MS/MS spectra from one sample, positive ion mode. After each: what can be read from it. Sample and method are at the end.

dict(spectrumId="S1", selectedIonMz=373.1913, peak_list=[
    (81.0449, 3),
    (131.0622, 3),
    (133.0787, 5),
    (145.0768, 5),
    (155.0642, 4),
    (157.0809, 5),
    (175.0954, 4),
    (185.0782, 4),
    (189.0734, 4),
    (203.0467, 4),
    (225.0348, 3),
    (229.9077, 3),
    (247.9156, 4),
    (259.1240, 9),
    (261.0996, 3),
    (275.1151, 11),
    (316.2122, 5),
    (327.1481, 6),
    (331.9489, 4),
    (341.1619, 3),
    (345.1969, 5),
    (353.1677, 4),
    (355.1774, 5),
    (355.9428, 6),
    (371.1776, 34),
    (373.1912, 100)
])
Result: Losses from the precursor: CO to 345.1969, C2H6O to 327.1481. Low-mass fragments fit 81.0449 C4H5N2+. RT = 1.5 min

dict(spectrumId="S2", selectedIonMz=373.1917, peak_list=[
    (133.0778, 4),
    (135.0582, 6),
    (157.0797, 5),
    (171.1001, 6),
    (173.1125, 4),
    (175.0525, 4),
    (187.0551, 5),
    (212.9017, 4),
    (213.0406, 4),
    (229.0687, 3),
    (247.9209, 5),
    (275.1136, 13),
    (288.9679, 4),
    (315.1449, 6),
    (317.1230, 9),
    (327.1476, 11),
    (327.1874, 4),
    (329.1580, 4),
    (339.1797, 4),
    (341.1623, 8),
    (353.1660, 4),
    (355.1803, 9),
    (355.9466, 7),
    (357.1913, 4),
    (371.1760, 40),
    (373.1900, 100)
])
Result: Best ion formula, uncertain: C24H25N2O2+. RT = 1.5 min

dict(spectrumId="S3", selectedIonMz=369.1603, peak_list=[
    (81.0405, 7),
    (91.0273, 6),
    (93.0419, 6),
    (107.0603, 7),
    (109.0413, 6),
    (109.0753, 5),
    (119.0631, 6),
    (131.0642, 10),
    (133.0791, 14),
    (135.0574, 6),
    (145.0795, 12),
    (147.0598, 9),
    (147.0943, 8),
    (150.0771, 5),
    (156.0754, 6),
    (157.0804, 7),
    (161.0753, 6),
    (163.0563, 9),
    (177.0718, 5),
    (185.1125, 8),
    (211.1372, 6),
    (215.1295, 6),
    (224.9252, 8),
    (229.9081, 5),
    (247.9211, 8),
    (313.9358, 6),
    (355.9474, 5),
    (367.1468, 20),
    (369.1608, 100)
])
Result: Low-mass fragments fit 150.0771 C6H8N5+, 107.0603 C6H7N2+. RT = 1.6 min

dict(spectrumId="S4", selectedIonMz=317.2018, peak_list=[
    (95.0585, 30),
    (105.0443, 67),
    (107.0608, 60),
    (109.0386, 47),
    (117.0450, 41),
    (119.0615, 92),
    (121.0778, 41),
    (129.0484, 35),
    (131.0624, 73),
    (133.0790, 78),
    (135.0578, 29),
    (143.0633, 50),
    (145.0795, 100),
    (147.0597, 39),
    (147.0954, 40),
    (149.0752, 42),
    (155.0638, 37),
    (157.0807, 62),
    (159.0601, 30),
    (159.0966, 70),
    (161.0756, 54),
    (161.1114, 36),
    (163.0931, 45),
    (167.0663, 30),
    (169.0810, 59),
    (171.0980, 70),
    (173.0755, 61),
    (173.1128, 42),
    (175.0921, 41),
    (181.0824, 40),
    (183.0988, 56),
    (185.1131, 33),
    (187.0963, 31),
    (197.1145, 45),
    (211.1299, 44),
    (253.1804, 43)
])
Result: Low-mass fragments fit 117.0450 C7H5N2+, 107.0608 C6H7N2+, 105.0443 C6H5N2+. RT = 1.6 min

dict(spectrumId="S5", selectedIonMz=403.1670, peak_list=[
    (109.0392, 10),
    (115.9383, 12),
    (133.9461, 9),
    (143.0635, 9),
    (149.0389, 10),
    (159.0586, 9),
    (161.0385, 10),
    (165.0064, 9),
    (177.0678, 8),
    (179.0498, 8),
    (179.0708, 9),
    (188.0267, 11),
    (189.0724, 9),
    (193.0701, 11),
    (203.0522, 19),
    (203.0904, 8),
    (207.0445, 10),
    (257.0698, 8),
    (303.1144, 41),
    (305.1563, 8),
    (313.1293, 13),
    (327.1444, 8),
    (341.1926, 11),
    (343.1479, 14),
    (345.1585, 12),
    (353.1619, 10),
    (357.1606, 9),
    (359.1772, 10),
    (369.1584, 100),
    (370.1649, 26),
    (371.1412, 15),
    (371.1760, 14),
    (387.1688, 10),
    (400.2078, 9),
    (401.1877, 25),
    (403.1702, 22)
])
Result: Losses from the precursor: CH4O to 371.1412. Low-mass fragments fit 109.0392 C5H5N2O+. RT = 1.7 min

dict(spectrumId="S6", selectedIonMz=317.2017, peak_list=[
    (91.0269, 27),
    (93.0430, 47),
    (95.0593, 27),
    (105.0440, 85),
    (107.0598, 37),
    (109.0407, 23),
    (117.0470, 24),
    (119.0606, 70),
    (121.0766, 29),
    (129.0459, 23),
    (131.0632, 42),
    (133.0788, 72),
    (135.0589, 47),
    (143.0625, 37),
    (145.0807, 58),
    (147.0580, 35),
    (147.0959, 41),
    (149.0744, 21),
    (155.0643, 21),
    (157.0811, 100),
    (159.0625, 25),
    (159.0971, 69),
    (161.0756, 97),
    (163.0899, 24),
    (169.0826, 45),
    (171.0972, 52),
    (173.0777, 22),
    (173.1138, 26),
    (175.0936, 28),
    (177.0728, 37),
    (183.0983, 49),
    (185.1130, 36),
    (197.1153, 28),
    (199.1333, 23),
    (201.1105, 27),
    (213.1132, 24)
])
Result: Low-mass fragments fit 119.0606 C7H7N2+. RT = 1.7 min

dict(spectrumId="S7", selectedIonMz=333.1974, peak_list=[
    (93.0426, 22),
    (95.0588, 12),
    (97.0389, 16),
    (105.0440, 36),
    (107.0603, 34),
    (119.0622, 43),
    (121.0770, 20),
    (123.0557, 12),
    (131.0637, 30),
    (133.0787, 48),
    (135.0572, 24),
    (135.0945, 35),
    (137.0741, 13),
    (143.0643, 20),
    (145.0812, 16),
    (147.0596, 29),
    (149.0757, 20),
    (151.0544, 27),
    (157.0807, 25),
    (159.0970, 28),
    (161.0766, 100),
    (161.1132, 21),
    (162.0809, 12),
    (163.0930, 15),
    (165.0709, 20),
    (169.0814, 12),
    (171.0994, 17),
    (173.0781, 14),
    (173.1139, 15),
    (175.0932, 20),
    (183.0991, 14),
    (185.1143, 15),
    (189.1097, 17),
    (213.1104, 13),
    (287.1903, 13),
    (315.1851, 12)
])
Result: Losses from the precursor: H2O to 315.1851, CH2O2 to 287.1903. Low-mass fragments fit 123.0557 C6H7N2O+, 107.0603 C6H7N2+. RT = 1.7 min

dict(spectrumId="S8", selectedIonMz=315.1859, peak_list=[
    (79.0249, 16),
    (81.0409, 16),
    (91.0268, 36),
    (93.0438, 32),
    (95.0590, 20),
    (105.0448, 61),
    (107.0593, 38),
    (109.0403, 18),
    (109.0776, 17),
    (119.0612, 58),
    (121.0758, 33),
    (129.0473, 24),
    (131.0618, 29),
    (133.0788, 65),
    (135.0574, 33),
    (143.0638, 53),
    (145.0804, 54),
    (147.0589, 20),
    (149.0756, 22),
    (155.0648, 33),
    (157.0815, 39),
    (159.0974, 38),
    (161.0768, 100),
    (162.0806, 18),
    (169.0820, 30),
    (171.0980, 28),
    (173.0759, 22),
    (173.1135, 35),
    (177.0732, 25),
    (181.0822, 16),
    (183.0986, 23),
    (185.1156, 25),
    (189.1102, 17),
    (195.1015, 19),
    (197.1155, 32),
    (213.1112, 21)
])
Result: Low-mass fragments fit 105.0448 C6H5N2+. RT = 1.7 min

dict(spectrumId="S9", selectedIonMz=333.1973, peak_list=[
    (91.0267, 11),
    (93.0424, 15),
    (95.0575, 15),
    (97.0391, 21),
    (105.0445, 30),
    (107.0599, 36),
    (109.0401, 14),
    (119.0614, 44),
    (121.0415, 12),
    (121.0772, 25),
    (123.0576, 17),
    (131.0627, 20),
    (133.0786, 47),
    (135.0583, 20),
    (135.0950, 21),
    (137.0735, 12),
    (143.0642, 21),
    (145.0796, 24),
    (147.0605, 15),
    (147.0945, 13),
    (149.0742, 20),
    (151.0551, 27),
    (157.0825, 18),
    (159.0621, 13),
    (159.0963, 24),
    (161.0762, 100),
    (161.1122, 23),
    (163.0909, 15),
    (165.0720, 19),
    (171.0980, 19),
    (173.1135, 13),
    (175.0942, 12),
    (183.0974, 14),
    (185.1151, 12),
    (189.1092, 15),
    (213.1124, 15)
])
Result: Low-mass fragments fit 109.0401 C5H5N2O+, 107.0599 C6H7N2+, 105.0445 C6H5N2+, 97.0391 C4H5N2O+. RT = 1.8 min

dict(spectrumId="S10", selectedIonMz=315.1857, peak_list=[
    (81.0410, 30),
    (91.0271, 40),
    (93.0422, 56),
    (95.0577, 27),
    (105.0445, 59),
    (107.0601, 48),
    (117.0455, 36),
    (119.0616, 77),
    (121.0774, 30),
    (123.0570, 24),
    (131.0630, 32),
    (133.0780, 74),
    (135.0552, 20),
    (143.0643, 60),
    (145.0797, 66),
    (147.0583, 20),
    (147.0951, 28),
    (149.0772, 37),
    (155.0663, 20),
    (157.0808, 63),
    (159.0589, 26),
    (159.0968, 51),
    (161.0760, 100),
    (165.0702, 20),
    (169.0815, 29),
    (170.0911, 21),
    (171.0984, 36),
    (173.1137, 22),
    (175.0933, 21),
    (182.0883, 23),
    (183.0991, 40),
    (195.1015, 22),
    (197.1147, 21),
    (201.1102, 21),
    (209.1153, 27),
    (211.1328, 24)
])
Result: Low-mass fragments fit 165.0702 C13H9+, 107.0601 C6H7N2+, 105.0445 C6H5N2+. RT = 1.8 min

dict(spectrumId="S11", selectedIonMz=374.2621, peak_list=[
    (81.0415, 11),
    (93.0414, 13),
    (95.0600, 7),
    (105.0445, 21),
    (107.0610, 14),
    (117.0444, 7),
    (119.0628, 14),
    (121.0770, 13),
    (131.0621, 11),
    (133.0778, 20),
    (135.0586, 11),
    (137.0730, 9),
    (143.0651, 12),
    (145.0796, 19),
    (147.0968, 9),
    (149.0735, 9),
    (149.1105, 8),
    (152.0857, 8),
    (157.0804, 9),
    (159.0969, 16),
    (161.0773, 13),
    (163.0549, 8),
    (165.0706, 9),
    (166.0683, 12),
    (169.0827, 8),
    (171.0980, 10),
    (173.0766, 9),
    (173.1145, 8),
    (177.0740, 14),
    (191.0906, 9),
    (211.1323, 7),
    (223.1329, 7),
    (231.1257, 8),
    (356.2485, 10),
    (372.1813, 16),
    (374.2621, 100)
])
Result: Low-mass fragments fit 117.0444 C7H5N2+, 105.0445 C6H5N2+, 95.0600 C5H7N2+. RT = 1.8 min

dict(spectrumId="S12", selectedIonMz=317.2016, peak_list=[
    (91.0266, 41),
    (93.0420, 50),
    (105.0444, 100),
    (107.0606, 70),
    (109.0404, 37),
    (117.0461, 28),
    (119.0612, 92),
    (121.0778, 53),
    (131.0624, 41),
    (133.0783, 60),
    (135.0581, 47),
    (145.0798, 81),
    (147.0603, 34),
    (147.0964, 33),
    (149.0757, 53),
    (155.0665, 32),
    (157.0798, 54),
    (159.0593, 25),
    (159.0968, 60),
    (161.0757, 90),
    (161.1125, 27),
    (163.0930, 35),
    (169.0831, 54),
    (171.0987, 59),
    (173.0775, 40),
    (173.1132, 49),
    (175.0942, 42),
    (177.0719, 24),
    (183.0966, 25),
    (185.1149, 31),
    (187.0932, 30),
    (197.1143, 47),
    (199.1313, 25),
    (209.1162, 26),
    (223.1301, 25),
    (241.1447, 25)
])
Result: Low-mass fragments fit 107.0606 C6H7N2+, 105.0444 C6H5N2+. RT = 1.8 min

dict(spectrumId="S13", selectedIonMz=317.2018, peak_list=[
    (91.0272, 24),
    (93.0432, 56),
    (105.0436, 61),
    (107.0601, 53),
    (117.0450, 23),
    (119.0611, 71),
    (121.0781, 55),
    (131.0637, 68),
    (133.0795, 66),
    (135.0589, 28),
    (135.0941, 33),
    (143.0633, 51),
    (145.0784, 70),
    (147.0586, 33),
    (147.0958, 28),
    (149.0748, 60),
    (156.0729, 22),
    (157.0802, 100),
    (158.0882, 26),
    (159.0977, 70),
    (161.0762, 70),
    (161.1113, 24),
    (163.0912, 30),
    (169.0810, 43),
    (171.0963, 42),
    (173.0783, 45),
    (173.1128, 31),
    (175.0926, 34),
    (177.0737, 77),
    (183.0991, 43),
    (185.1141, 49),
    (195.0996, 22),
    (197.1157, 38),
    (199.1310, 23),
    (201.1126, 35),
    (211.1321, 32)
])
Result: Low-mass fragments fit 117.0450 C7H5N2+, 107.0601 C6H7N2+. RT = 1.9 min

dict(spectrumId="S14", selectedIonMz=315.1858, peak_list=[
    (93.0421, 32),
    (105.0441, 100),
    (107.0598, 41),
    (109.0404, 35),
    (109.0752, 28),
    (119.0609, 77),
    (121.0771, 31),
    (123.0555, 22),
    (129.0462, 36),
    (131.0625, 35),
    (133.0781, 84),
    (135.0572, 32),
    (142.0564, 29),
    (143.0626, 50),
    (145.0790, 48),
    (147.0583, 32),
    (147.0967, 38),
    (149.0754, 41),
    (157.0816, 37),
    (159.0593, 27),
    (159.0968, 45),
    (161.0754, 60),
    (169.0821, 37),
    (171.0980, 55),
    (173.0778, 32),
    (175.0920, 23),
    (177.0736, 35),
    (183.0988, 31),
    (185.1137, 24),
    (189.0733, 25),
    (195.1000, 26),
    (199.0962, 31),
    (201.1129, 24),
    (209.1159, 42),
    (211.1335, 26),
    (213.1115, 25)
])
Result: Low-mass fragments fit 123.0555 C6H7N2O+, 119.0609 C7H7N2+. RT = 1.9 min

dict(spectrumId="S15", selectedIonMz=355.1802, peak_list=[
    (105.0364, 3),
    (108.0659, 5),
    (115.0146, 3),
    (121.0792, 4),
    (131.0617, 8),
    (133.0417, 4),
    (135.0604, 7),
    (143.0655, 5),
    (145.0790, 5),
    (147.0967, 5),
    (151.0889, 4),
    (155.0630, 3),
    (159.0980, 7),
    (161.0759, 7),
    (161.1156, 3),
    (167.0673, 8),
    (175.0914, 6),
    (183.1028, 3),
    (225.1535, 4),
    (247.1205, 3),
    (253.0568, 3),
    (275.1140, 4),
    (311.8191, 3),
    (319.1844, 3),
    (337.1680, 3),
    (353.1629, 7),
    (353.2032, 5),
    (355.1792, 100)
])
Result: Best ion formula, uncertain: C24H23N2O+. Another ion of the same compound would help confirm this. RT = 1.9 min

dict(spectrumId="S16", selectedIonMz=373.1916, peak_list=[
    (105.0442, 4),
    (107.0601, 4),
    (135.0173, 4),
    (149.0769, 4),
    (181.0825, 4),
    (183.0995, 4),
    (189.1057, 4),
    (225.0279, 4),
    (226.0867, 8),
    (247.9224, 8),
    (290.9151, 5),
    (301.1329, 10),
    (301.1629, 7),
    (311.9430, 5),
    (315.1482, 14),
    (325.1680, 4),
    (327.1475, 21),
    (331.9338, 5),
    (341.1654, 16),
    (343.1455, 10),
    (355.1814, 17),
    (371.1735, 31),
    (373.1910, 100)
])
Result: Best ion formula, uncertain: C24H25N2O2+. RT = 1.9 min

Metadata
Source: Sarcophyton glaucum
Acquired on: maXis
Preparation in this study: Dried coral extracted with dichloromethane-methanol (1:1); reverse-phase C18 LC, ESI positive mode on a Bruker maXis QTOF.
Method: C18 reverse phase, ESI positive, maXis
Material: soft coral, dried
Extract: dichloromethane-methanol (1:1)
Setting: marine, 5-30 m depth
Data set: Indonesian Marine Soft Coral in Sabang Island 2020
MassIVE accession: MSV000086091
